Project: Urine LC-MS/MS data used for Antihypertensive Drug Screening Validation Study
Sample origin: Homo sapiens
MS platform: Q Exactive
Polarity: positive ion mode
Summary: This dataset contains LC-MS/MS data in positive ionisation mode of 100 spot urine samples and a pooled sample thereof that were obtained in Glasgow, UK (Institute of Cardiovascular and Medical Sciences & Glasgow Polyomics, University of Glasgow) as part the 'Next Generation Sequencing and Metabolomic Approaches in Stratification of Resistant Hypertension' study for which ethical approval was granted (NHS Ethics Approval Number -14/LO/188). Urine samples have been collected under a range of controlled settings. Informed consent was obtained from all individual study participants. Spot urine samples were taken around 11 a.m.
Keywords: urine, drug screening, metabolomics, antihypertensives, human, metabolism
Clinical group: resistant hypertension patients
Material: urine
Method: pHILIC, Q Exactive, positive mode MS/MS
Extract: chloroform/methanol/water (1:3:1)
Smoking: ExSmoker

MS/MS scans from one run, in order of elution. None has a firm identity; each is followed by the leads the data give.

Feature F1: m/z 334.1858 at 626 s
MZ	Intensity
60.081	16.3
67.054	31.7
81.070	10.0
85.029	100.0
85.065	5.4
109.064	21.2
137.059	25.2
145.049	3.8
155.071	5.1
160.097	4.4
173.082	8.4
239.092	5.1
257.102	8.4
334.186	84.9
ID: Low-mass fragments fit 109.064 C7H9O+, 85.065 C5H9O+, 85.029 C4H5O2+, 81.070 C6H9+, 67.054 C5H7+, 60.081 C3H10N+. Commonly read as 85.029 (the acylcarnitine marker), though other structures fit.

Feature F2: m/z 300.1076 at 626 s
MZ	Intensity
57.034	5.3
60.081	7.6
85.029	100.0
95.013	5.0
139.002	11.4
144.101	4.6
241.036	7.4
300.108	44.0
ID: Low-mass fragments fit 95.013 C5H3O2+, 85.029 C4H5O2+, 60.081 C3H10N+, 57.034 C3H5O+. Commonly read as 85.029 (the acylcarnitine marker), though other structures fit.

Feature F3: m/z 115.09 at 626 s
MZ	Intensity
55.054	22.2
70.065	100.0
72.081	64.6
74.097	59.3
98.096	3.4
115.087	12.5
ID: Unassigned.

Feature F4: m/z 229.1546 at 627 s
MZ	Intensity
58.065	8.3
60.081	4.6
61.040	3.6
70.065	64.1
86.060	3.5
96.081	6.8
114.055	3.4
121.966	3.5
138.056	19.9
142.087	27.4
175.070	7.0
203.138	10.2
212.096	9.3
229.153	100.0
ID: Low-mass fragments fit 142.087 C7H12NO2+, 114.055 C5H8NO2+, 96.081 C6H10N+, 86.060 C4H8NO+, 70.065 C4H8N+, 60.081 C3H10N+, 58.065 C3H8N+. Commonly read as 70.065 (proline immonium), though other structures fit.

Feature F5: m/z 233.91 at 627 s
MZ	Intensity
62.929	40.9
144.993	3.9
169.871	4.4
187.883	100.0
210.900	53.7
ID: Likely inorganic or metal-containing ion.

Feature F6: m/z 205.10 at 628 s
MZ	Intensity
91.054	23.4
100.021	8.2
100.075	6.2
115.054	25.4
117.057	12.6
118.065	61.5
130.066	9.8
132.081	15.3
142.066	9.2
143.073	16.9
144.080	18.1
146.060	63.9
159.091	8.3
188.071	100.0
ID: Low-mass fragments fit 115.054 C9H7+, 100.075 C5H10NO+, 91.054 C7H7+. Commonly read as 91.054 (benzyl or tropylium), though other structures fit.

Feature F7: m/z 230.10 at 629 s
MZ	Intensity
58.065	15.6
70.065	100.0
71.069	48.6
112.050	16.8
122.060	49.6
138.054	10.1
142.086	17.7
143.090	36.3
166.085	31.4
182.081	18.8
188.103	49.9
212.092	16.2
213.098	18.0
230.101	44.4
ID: Low-mass fragments fit 70.065 C4H8N+, 58.065 C3H8N+. Commonly read as 70.065 (proline immonium), though other structures fit.

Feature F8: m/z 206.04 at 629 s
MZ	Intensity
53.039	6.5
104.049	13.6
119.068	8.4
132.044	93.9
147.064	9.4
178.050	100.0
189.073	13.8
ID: Low-mass fragments fit 53.039 C4H5+.

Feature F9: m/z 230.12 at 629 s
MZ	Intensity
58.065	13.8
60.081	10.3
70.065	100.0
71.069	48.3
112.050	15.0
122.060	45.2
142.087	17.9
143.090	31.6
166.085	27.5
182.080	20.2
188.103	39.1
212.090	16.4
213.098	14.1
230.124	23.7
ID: Low-mass fragments fit 142.087 C7H12NO2+, 70.065 C4H8N+, 60.081 C3H10N+, 58.065 C3H8N+. Commonly read as 70.065 (proline immonium), though other structures fit.

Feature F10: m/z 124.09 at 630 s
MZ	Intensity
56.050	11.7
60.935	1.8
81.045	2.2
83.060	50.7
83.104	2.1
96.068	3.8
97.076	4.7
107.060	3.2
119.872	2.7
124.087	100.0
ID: No annotation.

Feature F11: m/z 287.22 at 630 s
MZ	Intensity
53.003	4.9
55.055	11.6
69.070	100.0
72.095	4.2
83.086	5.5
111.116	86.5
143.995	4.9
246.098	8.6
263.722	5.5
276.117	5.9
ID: Low-mass fragments fit 111.116 C8H15+, 83.086 C6H11+, 69.070 C5H9+, 55.055 C4H7+.

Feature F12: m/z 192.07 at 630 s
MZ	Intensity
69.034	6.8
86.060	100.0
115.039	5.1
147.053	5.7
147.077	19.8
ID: Low-mass fragments fit 115.039 C5H7O3+, 86.060 C4H8NO+, 69.034 C4H5O+.

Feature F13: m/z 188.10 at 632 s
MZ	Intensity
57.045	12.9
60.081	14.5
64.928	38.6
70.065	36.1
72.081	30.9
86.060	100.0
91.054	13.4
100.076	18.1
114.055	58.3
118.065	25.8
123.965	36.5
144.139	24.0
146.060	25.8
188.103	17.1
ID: Low-mass fragments fit 60.081 C3H10N+.

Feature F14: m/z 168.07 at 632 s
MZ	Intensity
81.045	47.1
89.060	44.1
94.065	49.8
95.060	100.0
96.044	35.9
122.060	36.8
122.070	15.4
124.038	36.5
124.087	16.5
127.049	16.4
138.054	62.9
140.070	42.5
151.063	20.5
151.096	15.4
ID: Low-mass fragments fit 95.060 C5H7N2+, 94.065 C6H8N+, 89.060 C4H9O2+. Commonly read as 89.060 (polyethylene glycol unit), though other structures fit.

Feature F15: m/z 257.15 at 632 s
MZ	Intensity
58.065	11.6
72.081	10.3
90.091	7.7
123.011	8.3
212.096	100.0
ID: Low-mass fragments fit 90.091 C4H12NO+, 72.081 C4H10N+, 58.065 C3H8N+.
